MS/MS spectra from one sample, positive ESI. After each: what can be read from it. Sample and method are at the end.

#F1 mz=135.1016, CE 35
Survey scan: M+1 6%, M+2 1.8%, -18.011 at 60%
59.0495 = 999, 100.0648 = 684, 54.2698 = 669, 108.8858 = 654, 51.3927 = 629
Ion C6H15O3+, likely [M+H]+ of C6H14O3; structure open. Much of the strong signal is not assigned to this ion. Eluted at 7.9 min.

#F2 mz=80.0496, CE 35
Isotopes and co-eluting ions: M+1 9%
80.0500 = 999 C5H6N+ precursor, 53.0389 = 75 C4H5+ loss of HCN, 61.7147 = 16
Composition C5H6N+; not identified further. A better scan would help confirm this. (p = 0.97). Eluted at 7.9 min.

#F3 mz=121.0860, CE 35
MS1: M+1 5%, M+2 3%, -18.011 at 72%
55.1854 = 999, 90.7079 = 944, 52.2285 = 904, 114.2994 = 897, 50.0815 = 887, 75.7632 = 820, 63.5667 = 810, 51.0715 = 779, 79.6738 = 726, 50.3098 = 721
Ion formula probably C5H13O3+. A better scan would help confirm this. Much of the strong signal is not assigned to this ion. Eluted at 7.9 min.

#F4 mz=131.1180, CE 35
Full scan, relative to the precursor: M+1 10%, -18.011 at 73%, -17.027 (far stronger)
60.0448 = 999 C2H6NO+ loss of C4H9N, 72.0810 = 922 C4H10N+ loss of C2H5NO, 114.0916 = 570 C6H12NO+ loss of NH3, 75.4417 = 230, 75.4730 = 225, 64.5200 = 224, 57.4327 = 220, 65.6161 = 212, 84.5102 = 193, 82.4855 = 191
Ion C6H15N2O+, likely [M+H]+ of C6H14N2O; structure open. Likely class: Carboxylic acids and derivatives. (p = 0.99). Eluted at 7.9 min.

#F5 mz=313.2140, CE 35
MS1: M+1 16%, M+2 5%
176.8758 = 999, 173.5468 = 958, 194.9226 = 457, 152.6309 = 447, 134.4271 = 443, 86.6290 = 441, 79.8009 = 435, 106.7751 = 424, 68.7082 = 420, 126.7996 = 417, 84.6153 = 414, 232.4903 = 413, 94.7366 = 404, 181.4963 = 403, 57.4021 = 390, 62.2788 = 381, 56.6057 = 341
Composition C16H34KO3+; not identified further. Another ion of the same compound would help confirm this. Much of the strong signal is not assigned to this ion. Eluted at 7.9 min.

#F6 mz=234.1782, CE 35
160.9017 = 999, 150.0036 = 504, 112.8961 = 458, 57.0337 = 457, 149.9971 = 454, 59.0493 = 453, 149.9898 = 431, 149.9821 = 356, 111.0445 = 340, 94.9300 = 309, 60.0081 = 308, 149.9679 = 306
Ion formula probably C12H25O4+. What was isolated is the M+1 isotope of that ion. The spectrum may be mixed. Eluted at 8.0 min.

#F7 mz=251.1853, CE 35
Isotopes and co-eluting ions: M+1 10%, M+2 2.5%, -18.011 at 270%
59.0495 = 999 C3H7O+ loss of C9H20O4, 57.0338 = 149 C3H5O+ loss of C9H22O4, 94.9301 = 96, 176.8756 = 74, 112.8959 = 71, 78.9919 = 47, 215.1818 = 47, 153.0302 = 47, 137.0956 = 46
Ion C12H27O5+, likely [M+H]+ of C12H26O5; structure open. Likely class: Organooxygen compounds. A better scan would help confirm this. (p = 0.90). Eluted at 8.0 min.
Candidates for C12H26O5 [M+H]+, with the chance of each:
  36% Tetrapropylene glycol, CC(O)COC(C)COC(C)COC(C)CO
  5% CC(O)COC(C)COCC(C)OCC(C)O
  5% 3-[3-[3-(3-hydroxypropoxy)propoxy]propoxy]propan-1-ol, OCCCOCCCOCCCOCCCO
  54% none of these

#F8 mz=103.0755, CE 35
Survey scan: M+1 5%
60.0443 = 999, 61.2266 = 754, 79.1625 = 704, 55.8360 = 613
Composition C5H11O2+; not identified further. A better scan would help confirm this. Much of the strong signal is not assigned to this ion. Eluted at 8.0 min.

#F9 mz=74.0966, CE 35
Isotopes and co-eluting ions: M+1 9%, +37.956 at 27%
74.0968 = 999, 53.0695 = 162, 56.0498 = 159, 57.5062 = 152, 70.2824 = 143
Composition C4H12N+; not identified further. A better scan would help confirm this. Eluted at 8.0 min.

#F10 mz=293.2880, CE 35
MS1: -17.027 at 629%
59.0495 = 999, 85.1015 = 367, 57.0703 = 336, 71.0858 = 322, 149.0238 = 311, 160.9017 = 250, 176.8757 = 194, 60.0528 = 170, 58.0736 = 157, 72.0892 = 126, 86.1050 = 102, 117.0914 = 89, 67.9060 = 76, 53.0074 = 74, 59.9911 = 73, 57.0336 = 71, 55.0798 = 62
Ion C16H38NO3+, likely [M+NH4]+ of C16H34O3; structure open. What was isolated is the M+1 isotope of that ion. (p = 0.89). Eluted at 8.0 min.

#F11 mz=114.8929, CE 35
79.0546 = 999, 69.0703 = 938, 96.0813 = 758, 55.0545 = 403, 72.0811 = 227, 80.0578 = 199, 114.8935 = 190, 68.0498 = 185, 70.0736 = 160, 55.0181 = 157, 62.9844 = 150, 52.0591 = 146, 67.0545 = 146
Formula: undetermined. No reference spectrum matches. The spectrum may be mixed. Eluted at 8.0 min.

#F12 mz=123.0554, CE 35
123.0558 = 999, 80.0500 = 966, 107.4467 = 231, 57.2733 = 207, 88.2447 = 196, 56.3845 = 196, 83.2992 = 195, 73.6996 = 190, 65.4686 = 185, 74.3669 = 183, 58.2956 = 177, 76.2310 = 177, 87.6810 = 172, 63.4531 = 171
Composition C6H7N2O+; not identified further. A better scan would help confirm this. Much of the strong signal is not assigned to this ion. Eluted at 8.0 min.

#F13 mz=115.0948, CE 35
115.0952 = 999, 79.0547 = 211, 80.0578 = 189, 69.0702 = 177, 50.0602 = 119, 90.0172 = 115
Composition C6H12NO+; not identified further. What was isolated is the M+1 isotope of that ion. The spectrum may be mixed. Eluted at 8.0 min.

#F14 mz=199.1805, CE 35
74.0968 = 999 C4H12N+ loss of C7H11NO, 98.9756 = 420, 69.0702 = 300 C5H9+ loss of C6H14N2O, 199.1807 = 282 C11H23N2O+ precursor, 100.0762 = 244 C5H10NO+ loss of C6H13N, 116.9864 = 172, 158.1049 = 156, 94.0111 = 155, 185.1988 = 136, 186.0105 = 122
Ion C11H23N2O+, likely [M+H]+ of C11H22N2O; structure open. (p = 0.77) The spectrum may be mixed. Eluted at 8.0 min.
Candidates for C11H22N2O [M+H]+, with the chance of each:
  30% 3-cyclohexyl-1,1-diethylurea, CCN(CC)C(=O)NC1CCCCC1
  70% none of these

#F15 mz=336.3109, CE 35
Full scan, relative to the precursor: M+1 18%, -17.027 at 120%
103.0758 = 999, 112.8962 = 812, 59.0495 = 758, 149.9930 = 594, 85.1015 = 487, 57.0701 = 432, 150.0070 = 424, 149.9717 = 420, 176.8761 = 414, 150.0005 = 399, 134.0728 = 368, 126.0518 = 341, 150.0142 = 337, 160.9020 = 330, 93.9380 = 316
Ion formula probably C18H42NO4+. Much of the strong signal is not assigned to this ion. Eluted at 8.0 min.

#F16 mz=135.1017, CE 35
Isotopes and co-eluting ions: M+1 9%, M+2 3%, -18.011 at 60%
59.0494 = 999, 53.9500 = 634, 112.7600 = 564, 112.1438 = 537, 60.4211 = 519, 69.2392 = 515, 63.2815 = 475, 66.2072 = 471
Ion C6H15O3+, likely [M+H]+ of C6H14O3; structure open. Much of the strong signal is not assigned to this ion. Eluted at 8.0 min.

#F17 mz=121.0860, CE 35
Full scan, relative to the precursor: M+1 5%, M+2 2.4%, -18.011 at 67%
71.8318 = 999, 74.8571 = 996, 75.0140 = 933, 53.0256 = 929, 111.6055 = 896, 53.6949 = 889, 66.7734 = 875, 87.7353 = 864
Ion formula probably C5H13O3+. A better scan would help confirm this. Much of the strong signal is not assigned to this ion. Eluted at 8.0 min.

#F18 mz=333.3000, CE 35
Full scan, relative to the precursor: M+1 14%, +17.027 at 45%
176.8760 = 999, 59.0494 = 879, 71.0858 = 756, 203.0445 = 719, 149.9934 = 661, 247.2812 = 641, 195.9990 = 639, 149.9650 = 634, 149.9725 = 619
Ion formula probably C19H41O4+. A better scan would help confirm this. Much of the strong signal is not assigned to this ion. Eluted at 8.0 min.

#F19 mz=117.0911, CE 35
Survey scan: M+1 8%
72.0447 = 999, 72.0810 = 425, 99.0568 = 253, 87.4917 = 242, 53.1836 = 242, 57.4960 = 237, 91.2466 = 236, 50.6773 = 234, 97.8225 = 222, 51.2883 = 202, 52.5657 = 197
Ion formula probably C6H13O2+. Much of the strong signal is not assigned to this ion. Eluted at 8.0 min.

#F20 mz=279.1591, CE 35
149.0239 = 999 C8H5O3+ loss of C8H18O, 59.0495 = 435 C3H7O+, 57.0703 = 291 C4H9+, 103.0759 = 259 C5H11O2+ loss of C11H12O2, 219.0578 = 160, 71.0859 = 127 C5H11+, 85.1015 = 101 C6H13+ loss of C10H10O4, 201.0470 = 86, 60.0527 = 66, 104.0790 = 53, 121.0289 = 51 C7H5O2+ loss of C9H18O2, 121.0866 = 37, 274.0483 = 26, 112.8965 = 25, 102.9632 = 21
Ion C16H23O4+, likely [M+H]+ of C16H22O4; structure open. (p = 0.81) The spectrum may be mixed. Eluted at 8.1 min.
Candidates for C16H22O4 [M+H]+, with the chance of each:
  30% Dibutyl phthalate, CCCCOC(=O)c1ccccc1C(=O)OCCCC
  8% Diisobutyl phthalate, CC(C)COC(=O)c1ccccc1C(=O)OCC(C)C
  6% Octyl hydrogen phthalate, CCCCCCCCOC(=O)c1ccccc1C(=O)O
  56% none of these

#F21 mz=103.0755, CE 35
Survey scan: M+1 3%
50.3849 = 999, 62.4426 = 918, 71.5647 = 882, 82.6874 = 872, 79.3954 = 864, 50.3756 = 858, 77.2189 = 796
Composition C5H11O2+; not identified further. A better scan would help confirm this. Much of the strong signal is not assigned to this ion. Eluted at 8.1 min.

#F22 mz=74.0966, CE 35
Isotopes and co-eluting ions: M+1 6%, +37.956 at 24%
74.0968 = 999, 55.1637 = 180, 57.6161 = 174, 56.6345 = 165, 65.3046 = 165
Composition C4H12N+; not identified further. A better scan would help confirm this. Eluted at 8.1 min.

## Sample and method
Sample origin: Vibrio cholerae
Instrument: Thermo Fusion Orbitrap
Run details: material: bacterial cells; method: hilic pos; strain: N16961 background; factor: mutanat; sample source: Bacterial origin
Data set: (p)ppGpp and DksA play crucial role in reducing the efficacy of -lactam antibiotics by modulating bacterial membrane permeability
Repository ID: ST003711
